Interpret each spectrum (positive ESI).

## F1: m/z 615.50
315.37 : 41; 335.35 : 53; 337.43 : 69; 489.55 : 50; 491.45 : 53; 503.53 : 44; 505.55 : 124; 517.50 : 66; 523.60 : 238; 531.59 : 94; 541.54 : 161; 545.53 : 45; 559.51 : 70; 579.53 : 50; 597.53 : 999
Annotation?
Ion formula probably C39H67O5+. This spectrum alone may not be enough to confirm it. tR 49.8 min. Energy setting: 35.

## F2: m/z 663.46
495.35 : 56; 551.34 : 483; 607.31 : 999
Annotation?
Ion formula probably C42H64O4P+. This spectrum alone may not be enough to confirm it. tR 50.7 min. Energy setting: 35.

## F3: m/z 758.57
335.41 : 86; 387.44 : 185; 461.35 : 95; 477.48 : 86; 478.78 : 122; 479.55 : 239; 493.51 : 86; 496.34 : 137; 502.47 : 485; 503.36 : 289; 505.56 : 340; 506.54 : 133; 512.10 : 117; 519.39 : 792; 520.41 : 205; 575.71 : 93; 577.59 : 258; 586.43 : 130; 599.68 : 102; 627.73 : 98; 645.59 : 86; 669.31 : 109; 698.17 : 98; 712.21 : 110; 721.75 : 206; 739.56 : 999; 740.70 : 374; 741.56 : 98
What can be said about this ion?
Ion formula probably C42H81NO8P+. This spectrum alone may not be enough to confirm it. tR 51.4 min. Energy setting: 35.

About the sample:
Listed for the study as a whole: Medicago truncatula, blank sample
Instrument: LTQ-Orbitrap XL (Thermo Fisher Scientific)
This injection: tissue: shoot; organism: Medicago truncatula; cultivar: Jemalong A17; treatment: 15N-labeled
Data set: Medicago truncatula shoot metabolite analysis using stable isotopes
